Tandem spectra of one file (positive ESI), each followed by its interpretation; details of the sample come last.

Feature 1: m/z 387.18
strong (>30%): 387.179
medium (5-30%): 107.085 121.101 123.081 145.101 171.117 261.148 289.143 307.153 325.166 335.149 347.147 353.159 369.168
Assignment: Small ions: 171.117 C13H15+, 145.101 C11H13+, 121.101 C9H13+, 107.085 C8H11+. RT = 6.0 min

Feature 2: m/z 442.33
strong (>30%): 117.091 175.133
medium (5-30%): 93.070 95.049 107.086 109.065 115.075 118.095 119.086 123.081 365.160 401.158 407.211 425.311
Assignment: Small ions: 123.081 C8H11O+, 119.086 C9H11+, 109.065 C7H9O+, 107.086 C8H11+, 95.049 C6H7O+, 93.070 C7H9+. RT = 6.9 min

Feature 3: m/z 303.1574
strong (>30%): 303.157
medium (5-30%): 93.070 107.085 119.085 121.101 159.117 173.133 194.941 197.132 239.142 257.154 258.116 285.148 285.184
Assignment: Small ions: 173.133 C13H17+, 159.117 C12H15+, 121.101 C9H13+, 119.085 C9H11+, 107.085 C8H11+, 93.070 C7H9+. RT = 6.6 min

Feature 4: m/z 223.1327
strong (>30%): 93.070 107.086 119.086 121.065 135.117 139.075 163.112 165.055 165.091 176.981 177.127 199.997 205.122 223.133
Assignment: Small ions: 135.117 C10H15+, 119.086 C9H11+, 107.086 C8H11+, 93.070 C7H9+. RT = 6.4 min

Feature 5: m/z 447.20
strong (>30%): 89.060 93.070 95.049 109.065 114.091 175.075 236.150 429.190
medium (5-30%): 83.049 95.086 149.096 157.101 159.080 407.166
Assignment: Small ions: 157.101 C12H13+, 95.086 C7H11+, 93.070 C7H9+, 89.060 C4H9O2+, 83.049 C5H7O+. Commonly read as 89.060 (polyethylene glycol unit), though other structures fit. RT = 5.9 min

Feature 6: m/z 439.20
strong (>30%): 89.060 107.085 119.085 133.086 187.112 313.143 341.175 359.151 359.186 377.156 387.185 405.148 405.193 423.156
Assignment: Small ions: 119.085 C9H11+, 107.085 C8H11+, 89.060 C4H9O2+. Commonly read as 89.060 (polyethylene glycol unit), though other structures fit. RT = 6.0 min

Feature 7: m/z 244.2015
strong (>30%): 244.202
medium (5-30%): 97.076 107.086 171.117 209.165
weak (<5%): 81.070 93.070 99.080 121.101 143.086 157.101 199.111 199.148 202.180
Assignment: Small ions: 97.076 C5H9N2+, 81.070 C6H9+. RT = 5.4 min

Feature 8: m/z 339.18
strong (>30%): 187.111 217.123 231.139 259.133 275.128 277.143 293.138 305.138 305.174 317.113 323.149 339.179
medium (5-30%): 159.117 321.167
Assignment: Small ions: 159.117 C12H15+. RT = 5.8 min

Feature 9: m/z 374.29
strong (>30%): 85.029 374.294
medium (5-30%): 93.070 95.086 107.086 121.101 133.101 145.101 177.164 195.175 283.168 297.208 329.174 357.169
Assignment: Small ions: 145.101 C11H13+, 133.101 C10H13+, 121.101 C9H13+, 107.086 C8H11+, 95.086 C7H11+, 93.070 C7H9+, 85.029 C4H5O2+. RT = 6.8 min

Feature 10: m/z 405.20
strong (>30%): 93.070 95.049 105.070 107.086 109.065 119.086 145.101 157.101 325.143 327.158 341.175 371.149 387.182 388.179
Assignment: Small ions: 157.101 C12H13+, 145.101 C11H13+, 119.086 C9H11+, 107.086 C8H11+, 105.070 C8H9+, 95.049 C6H7O+, 93.070 C7H9+. RT = 6.4 min

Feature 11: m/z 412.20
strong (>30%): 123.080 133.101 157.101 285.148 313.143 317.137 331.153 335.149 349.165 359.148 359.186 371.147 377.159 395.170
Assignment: Small ions: 157.101 C12H13+, 133.101 C10H13+. RT = 6.1 min

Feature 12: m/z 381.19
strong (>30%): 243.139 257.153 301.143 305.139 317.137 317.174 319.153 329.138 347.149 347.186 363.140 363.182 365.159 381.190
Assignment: Not annotated. RT = 6.2 min

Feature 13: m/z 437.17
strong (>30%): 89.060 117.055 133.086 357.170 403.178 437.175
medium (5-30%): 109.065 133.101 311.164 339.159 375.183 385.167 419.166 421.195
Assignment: Small ions: 133.101 C10H13+, 117.055 C5H9O3+, 89.060 C4H9O2+. Commonly read as 89.060 (polyethylene glycol unit), though other structures fit. RT = 5.8 min

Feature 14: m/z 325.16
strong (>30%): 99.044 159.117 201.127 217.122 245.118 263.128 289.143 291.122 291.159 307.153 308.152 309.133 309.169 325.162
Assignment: Reads as calcium adduct ion (CaC12H31NO4S+). (p = 0.52). RT = 6.0 min

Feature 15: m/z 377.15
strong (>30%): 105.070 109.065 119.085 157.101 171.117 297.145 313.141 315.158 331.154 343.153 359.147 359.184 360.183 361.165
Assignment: Small ions: 171.117 C13H15+, 157.101 C12H13+, 119.085 C9H11+, 109.065 C7H9O+, 105.070 C8H9+. RT = 6.9 min

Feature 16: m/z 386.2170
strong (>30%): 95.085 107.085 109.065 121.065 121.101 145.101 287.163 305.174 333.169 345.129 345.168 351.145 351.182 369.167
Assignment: Small ions: 145.101 C11H13+, 121.101 C9H13+, 121.065 C8H9O+, 107.085 C8H11+, 95.085 C7H11+. RT = 6.8 min

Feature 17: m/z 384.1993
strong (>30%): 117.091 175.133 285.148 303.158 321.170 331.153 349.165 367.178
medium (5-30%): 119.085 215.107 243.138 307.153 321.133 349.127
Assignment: Small ions: 119.085 C9H11+. RT = 6.1 min

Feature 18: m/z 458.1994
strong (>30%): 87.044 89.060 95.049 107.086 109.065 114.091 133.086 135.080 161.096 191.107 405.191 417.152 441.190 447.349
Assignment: Small ions: 133.086 C6H13O3+, 107.086 C8H11+, 89.060 C4H9O2+, 87.044 C4H7O2+. Commonly read as 133.086 (polyethylene glycol unit), 89.060 (polyethylene glycol unit), though other structures fit. RT = 6.1 min

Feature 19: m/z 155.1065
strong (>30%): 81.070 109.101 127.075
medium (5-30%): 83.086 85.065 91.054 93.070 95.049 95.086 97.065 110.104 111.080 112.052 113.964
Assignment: Small ions: 109.101 C8H13+, 95.086 C7H11+, 93.070 C7H9+, 83.086 C6H11+, 81.070 C6H9+. RT = 5.8 min

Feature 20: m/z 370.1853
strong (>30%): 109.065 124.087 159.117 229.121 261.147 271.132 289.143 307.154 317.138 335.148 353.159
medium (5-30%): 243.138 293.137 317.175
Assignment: Small ions: 159.117 C12H15+. RT = 5.7 min

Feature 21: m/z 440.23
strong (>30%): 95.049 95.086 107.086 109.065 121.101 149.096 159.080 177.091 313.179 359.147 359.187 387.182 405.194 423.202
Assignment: Small ions: 149.096 C10H13O+, 121.101 C9H13+, 107.086 C8H11+, 95.086 C7H11+. RT = 6.5 min

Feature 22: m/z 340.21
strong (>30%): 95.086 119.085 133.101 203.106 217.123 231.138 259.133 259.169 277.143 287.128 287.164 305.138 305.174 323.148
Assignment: Small ions: 133.101 C10H13+, 119.085 C9H11+, 95.086 C7H11+. RT = 6.4 min

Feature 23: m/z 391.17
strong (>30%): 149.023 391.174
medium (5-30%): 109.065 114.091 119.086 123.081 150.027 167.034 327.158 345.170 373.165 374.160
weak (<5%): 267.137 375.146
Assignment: Small ions: 123.081 C8H11O+, 119.086 C9H11+. RT = 5.9 min

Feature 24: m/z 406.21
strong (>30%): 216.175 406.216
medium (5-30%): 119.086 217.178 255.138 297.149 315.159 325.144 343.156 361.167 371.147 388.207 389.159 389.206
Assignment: Small ions: 119.086 C9H11+. RT = 5.5 min

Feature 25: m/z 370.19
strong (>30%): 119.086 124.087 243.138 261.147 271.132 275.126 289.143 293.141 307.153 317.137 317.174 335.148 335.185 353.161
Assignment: Small ions: 119.086 C9H11+. RT = 6.1 min

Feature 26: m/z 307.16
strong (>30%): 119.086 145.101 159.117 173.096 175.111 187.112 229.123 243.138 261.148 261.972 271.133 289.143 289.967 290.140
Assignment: Unassigned. RT = 5.5 min

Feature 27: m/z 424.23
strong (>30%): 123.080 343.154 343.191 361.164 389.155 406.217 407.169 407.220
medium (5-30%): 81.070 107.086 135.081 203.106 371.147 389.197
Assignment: Small ions: 135.081 C9H11O+, 107.086 C8H11+, 81.070 C6H9+. RT = 6.2 min

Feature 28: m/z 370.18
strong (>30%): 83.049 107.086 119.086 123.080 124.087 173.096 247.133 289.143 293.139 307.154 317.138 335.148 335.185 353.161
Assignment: Small ions: 119.086 C9H11+, 107.086 C8H11+, 83.049 C5H7O+. RT = 6.3 min

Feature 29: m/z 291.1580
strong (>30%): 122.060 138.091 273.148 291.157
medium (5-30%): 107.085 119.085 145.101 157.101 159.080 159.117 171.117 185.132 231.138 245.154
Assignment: Small ions: 171.117 C13H15+, 159.117 C12H15+, 157.101 C12H13+, 145.101 C11H13+, 119.085 C9H11+, 107.085 C8H11+. RT = 6.5 min

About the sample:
Source given for the study: environmental samples
MS platform: Q Exactive
Preparation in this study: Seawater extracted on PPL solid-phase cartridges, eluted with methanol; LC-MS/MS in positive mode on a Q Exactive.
Material: seawater dissolved organic matter
Extract: PPL solid-phase extraction
Method: positive mode
Project: Marine DOM Hawaii K-Bay Survey
MassIVE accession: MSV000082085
